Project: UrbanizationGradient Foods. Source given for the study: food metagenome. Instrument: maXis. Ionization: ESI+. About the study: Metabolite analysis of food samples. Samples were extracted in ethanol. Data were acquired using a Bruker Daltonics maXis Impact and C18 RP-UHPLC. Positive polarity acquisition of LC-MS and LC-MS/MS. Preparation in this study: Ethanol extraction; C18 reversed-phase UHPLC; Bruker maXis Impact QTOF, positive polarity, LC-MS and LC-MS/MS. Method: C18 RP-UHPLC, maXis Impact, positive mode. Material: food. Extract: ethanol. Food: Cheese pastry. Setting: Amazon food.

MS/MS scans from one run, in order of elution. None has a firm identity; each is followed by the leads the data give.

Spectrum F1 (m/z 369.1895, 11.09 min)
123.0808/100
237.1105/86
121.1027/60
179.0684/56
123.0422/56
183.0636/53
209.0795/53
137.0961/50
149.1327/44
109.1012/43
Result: Small ions: 149.1327 C11H17+, 109.1012 C8H13+. Formula: undetermined. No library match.

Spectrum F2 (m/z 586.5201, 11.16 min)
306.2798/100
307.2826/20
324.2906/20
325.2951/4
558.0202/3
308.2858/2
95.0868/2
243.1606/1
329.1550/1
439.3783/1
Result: Likely formula C38H67NO3 ([M+H]+, ion C38H68NO3+). Confidence 0.89.
Peak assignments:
306.2798: C20H36NO+
324.2906: C20H38NO2+
Possible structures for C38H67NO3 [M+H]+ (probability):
CCCCCC=CCC=CCCCCCCCC(=O)NCCOC(=O)CCCCCCCC=CCC=CCCCCC (in silico): 0.17
CCCCCC=CCC=CCCCCCCCC(=O)N(CCO)C(=O)CCCCCCCC=CCC=CCCCCC: 0.14
something else: 0.69

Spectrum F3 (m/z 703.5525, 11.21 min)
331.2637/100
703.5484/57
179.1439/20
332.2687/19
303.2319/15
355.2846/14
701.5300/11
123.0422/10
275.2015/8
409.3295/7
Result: Formula: undetermined. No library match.

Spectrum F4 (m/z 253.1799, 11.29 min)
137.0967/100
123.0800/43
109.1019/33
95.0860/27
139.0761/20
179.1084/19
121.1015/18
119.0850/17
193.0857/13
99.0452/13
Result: Likely formula C15H24O3 ([M+H]+, ion C15H25O3+). Confidence 0.89.
Peak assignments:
95.0860: C7H11+ loss of C8H14O3
99.0452: C5H7O2+ loss of C10H18O
109.1019: C8H13+ loss of C7H12O3
119.0850: C9H11+ loss of C6H14O3
121.1015: C9H13+ loss of C6H12O3
137.0967: C9H13O+ loss of C6H12O2
139.0761: C8H11O2+ loss of C7H14O

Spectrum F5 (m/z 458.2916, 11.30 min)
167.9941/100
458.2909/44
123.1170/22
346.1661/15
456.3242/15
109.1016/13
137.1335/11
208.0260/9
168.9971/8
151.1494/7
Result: Tentative composition C27H40NO5+. This spectrum alone may not be enough to confirm it. Confidence 0.59.
Peak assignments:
109.1016: C8H13+
123.1170: C9H15+
137.1335: C10H17+
151.1494: C11H19+
346.1661: C19H24NO5+ loss of C8H16
458.2909: precursor

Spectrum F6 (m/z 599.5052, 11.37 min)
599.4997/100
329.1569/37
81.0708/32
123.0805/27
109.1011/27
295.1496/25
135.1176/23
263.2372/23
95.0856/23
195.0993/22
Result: Small ions: 135.1176 C10H15+, 109.1011 C8H13+, 95.0856 C7H11+, 81.0708 C6H9+. Formula: undetermined. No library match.

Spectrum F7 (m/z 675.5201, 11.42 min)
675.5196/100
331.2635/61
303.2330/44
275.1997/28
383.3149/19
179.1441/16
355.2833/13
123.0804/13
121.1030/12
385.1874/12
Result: Formula: undetermined. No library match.

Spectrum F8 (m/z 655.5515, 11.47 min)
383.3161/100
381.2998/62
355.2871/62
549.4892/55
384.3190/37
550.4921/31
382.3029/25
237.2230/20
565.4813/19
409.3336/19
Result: Tentative composition C39H75O7+.
Peak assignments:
237.2230: C16H29O+
381.2998: C23H41O4+
383.3161: C23H43O4+
409.3336: C25H45O4+
549.4892: C35H65O4+ loss of C4H10O3

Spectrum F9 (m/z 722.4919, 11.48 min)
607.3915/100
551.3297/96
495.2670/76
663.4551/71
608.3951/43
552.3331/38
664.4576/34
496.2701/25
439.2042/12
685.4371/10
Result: Formula: undetermined. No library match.

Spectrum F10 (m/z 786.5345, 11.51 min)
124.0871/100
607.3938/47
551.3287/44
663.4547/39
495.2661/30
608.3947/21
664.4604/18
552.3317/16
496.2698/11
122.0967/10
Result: Small ions: 124.0871 C6H10N3+, 122.0967 C8H12N+. Formula: undetermined. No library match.

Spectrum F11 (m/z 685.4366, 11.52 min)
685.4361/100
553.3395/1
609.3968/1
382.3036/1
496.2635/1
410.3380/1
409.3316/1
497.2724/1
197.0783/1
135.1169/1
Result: Tentative composition C42H63NaO4P+. This ion alone may not settle the call.

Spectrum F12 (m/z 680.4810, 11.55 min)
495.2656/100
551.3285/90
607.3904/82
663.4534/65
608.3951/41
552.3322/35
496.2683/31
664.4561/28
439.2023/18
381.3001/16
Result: Likely Tris(2,4-di-tert-butylphenyl)phosphate, CC(C)(C)c1ccc(OP(=O)(Oc2ccc(C(C)(C)C)cc2C(C)(C)C)Oc2ccc(C(C)(C)C)cc2C(C)(C)C)c(C(C)(C)C)c1 (C42H63O4P, [M+NH4]+). Class: Organic phosphoric acids and derivatives. Confidence 0.79.
Peak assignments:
495.2656: C30H40O4P+ loss of C12H27N
551.3285: C34H48O4P+ loss of C8H19N
607.3904: C38H56O4P+ loss of C4H11N
663.4534: C42H64O4P+ loss of NH3
Possible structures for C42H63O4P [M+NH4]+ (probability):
Tris(2,4-di-tert-butylphenyl)phosphate, CC(C)(C)c1ccc(OP(=O)(Oc2ccc(C(C)(C)C)cc2C(C)(C)C)Oc2ccc(C(C)(C)C)cc2C(C)(C)C)c(C(C)(C)C)c1: 0.79
something else: 0.21

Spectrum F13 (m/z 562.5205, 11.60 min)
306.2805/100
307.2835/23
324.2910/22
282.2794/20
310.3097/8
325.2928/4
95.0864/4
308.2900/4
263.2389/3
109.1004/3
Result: Likely formula C36H67NO3 ([M+H]+, ion C36H68NO3+). Confidence 0.71.
Peak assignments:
95.0864: C7H11+
282.2794: C18H36NO+
306.2805: C20H36NO+
324.2910: C20H38NO2+
Possible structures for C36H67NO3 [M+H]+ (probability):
CCCCCC=CCC=CCCCCCCCC(=O)NCCOC(=O)CCCCCCCCCCCCCCC (in silico): 0.15
2-(hexadecanoylamino)ethyl (9Z,12Z)-octadeca-9,12-dienoate, CCCCCC=CCC=CCCCCCCCC(=O)OCCNC(=O)CCCCCCCCCCCCCCC: 0.03
something else: 0.82

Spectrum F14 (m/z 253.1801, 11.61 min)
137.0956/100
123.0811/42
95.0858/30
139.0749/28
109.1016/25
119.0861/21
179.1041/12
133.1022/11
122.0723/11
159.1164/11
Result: Tentative composition C15H25O3+. This spectrum alone may not be enough to confirm it. Confidence 0.64.
Peak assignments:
95.0858: C7H11+ loss of C8H14O3
109.1016: C8H13+ loss of C7H12O3
119.0861: C9H11+ loss of C6H14O3
122.0723: C8H10O+•
133.1022: C10H13+ loss of C5H12O3
137.0956: C9H13O+ loss of C6H12O2
139.0749: C8H11O2+ loss of C7H14O
159.1164: C12H15+ loss of C3H10O3

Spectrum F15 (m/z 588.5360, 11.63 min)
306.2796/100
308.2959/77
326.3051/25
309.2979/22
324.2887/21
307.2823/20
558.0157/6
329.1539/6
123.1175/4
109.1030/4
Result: Likely formula C38H69NO3 ([M+H]+, ion C38H70NO3+). Confidence 0.81.
Peak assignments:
123.1175: C9H15+
306.2796: C20H36NO+
308.2959: C20H38NO+
326.3051: C20H40NO2+
Possible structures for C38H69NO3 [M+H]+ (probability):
CCCCCC=CCC=CCCCCCCCC(=O)NCCOC(=O)CCCCCCCC=CCCCCCCCC (in silico): 0.14
something else: 0.86

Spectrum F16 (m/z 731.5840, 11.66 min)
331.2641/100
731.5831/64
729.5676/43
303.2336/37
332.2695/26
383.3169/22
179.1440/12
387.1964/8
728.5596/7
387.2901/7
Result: Formula: undetermined. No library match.

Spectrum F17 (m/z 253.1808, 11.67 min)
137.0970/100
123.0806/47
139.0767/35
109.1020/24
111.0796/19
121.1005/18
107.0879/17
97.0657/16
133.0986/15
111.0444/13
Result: Small ions: 137.0970 C9H13O+, 111.0444 C6H7O2+, 109.1020 C8H13+, 97.0657 C6H9O+. Formula: undetermined. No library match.

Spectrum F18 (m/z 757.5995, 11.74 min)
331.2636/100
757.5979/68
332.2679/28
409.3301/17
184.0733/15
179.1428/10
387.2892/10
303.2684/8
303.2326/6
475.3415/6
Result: Tentative composition C47H81O7+. Confidence 0.60.
Peak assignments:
179.1428: C12H19O+
184.0733: C9H12O4+•
303.2326: C20H31O2+
303.2684: C21H35O+
331.2636: C22H35O2+
387.2892: C25H39O3+
475.3415: C29H47O5+
757.5979: precursor
Possible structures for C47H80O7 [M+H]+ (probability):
CCCCCc1oc(CCCCCCCCCCC(=O)OCC(CO)OC(=O)CCCCCCCCCCc2oc(CCCCC)c(C)c2C)c(C)c1C: 0.28
something else: 0.72

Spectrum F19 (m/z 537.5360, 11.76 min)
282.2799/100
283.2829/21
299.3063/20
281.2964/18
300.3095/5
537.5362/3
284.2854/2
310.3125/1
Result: Tentatively N-[2-(hexadecanoylamino)ethyl]hexadecanamide, CCCCCCCCCCCCCCCC(=O)NCCNC(=O)CCCCCCCCCCCCCCC or a related isomer (C34H68N2O2, [M+H]+). Class: Fatty Acyls. Confidence 0.68.
Peak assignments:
281.2964: C18H37N2+
282.2799: C18H36NO+
299.3063: C18H39N2O+
537.5362: precursor
Possible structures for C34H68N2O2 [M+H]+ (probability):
N-[2-(hexadecanoylamino)ethyl]hexadecanamide, CCCCCCCCCCCCCCCC(=O)NCCNC(=O)CCCCCCCCCCCCCCC: 0.68
something else: 0.32

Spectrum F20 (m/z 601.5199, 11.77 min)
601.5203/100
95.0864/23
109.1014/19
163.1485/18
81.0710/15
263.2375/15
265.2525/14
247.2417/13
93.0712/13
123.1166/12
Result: Tentative composition C39H69O4+.
Peak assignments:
81.0710: C6H9+
95.0864: C7H11+
109.1014: C8H13+
123.1166: C9H15+
163.1485: C12H19+
247.2417: C18H31+
263.2375: C18H31O+
265.2525: C18H33O+
601.5203: precursor

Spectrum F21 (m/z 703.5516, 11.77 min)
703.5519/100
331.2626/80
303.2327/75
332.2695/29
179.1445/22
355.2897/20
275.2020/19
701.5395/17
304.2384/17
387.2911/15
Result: Formula: undetermined. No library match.

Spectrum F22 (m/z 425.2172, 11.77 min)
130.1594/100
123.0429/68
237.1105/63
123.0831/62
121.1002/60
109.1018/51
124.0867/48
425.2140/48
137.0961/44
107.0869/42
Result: Small ions: 130.1594 C8H20N+, 124.0867 C6H10N3+, 109.1018 C8H13+. Formula: undetermined. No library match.

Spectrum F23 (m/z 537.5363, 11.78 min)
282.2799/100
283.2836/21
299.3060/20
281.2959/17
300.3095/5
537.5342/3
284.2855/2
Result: Tentatively N-[2-(hexadecanoylamino)ethyl]hexadecanamide, CCCCCCCCCCCCCCCC(=O)NCCNC(=O)CCCCCCCCCCCCCCC or a related isomer (C34H68N2O2, [M+H]+). Confidence 0.68.
Peak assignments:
281.2959: C18H37N2+
282.2799: C18H36NO+
299.3060: C18H39N2O+
537.5342: precursor
Possible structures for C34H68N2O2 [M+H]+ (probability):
N-[2-(hexadecanoylamino)ethyl]hexadecanamide, CCCCCCCCCCCCCCCC(=O)NCCNC(=O)CCCCCCCCCCCCCCC: 0.68
something else: 0.32

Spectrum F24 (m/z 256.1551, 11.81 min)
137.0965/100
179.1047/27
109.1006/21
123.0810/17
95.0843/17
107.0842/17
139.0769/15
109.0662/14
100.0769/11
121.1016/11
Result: Ion formula C13H22NO4+; adduct and structure open. This scan alone may not settle the call. Confidence 0.93.
Peak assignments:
100.0769: C5H10NO+ loss of C8H12O3
109.1006: C8H13+ loss of C5H9NO4
121.1016: C9H13+ loss of C4H9NO4
137.0965: C9H13O+ loss of C4H9NO3

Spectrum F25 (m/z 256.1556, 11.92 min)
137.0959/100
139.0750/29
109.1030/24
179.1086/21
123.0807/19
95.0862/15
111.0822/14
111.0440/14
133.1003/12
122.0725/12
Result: Ion formula C13H22NO4+; adduct and structure open. This scan alone may not settle the call. Confidence 0.95.
Peak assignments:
95.0862: C7H11+ loss of C6H11NO4
111.0440: C6H7O2+ loss of C7H15NO2
122.0725: C8H10O+•
137.0959: C9H13O+ loss of C4H9NO3
139.0750: C8H11O2+ loss of C5H11NO2

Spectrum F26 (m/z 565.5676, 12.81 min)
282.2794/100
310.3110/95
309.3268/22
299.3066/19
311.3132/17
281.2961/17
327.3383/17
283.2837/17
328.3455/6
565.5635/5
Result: [M+H]+ of C36H72N2O2; probably N-[2-(hexadecanoylamino)ethyl]octadecanamide, CCCCCCCCCCCCCCCCCC(=O)NCCNC(=O)CCCCCCCCCCCCCCC or a near isomer. Confidence 0.73.
Peak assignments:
281.2961: C18H37N2+
282.2794: C18H36NO+
299.3066: C18H39N2O+
309.3268: C20H41N2+
310.3110: C20H40NO+
327.3383: C20H43N2O+
565.5635: precursor
Possible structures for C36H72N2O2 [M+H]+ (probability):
N-[2-(hexadecanoylamino)ethyl]octadecanamide, CCCCCCCCCCCCCCCCCC(=O)NCCNC(=O)CCCCCCCCCCCCCCC: 0.73
something else: 0.27

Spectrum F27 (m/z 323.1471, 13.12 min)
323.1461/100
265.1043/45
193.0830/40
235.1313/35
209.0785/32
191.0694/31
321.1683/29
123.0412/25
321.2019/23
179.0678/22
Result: Tentative composition C15H24NaO6+. Confidence 0.73.
Peak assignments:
179.0678: C8H12NaO3+ loss of C7H12O3
191.0694: C9H12NaO3+ loss of C6H12O3
209.0785: C9H14NaO4+ loss of C6H10O2
235.1313: C12H20NaO3+ loss of C3H4O3
265.1043: C12H18NaO5+ loss of C3H6O
323.1461: precursor

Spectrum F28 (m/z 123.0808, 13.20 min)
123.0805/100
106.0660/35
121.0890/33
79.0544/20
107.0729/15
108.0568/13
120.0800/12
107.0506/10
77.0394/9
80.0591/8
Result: Precursor loses C2H6O to 77.0394. Small ions: 79.0544 C6H7+, 77.0394 C6H5+. Formula: undetermined. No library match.

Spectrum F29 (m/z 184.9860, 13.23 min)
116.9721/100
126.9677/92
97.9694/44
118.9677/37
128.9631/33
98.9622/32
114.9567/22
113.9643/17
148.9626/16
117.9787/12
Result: Likely inorganic or metal-containing ion. Confidence 0.80.

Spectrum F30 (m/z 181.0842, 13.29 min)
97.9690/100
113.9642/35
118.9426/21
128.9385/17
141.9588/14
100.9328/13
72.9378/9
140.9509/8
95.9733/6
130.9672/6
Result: Likely inorganic or metal-containing ion. Confidence 0.80.

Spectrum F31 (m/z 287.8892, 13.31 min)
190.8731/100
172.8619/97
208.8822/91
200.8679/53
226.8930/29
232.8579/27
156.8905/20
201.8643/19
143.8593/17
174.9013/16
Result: Likely inorganic or metal-containing ion. Confidence 0.80.

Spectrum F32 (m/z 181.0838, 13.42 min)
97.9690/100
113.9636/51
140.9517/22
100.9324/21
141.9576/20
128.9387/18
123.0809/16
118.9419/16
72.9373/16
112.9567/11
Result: Likely inorganic or metal-containing ion. Confidence 0.80.

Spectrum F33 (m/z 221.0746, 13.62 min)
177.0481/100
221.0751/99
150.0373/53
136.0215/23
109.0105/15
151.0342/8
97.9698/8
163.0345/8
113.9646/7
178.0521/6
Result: [M+H]+ of C11H12N2OS; best candidate, uncertain: 2-(4-Morpholinyl)benzothiazole, c1ccc2sc(N3CCOCC3)nc2c1. This scan alone may not settle the call. Confidence 0.56.
Peak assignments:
97.9698: C3NOS+ loss of C8H13N
109.0105: C6H5S+ loss of C5H8N2O
136.0215: C7H6NS+ loss of C4H7NO
150.0373: C8H8NS+ loss of C3H5NO
177.0481: C9H9N2S+ loss of C2H4O
221.0751: precursor
Possible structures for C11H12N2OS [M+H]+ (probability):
2-(4-Morpholinyl)benzothiazole, c1ccc2sc(N3CCOCC3)nc2c1: 0.56
something else: 0.44

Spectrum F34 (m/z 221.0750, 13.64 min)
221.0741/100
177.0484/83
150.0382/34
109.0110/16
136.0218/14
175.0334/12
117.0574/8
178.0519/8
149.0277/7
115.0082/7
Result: [M+H]+ of C11H12N2OS; probably 2-(4-Morpholinyl)benzothiazole, c1ccc2sc(N3CCOCC3)nc2c1 or a near isomer. Confidence 0.81.
Peak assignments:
109.0110: C6H5S+ loss of C5H8N2O
136.0218: C7H6NS+ loss of C4H7NO
150.0382: C8H8NS+ loss of C3H5NO
175.0334: C9H7N2S+ loss of C2H6O
177.0484: C9H9N2S+ loss of C2H4O
221.0741: precursor
Possible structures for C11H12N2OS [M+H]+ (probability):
2-(4-Morpholinyl)benzothiazole, c1ccc2sc(N3CCOCC3)nc2c1: 0.46
something else: 0.54
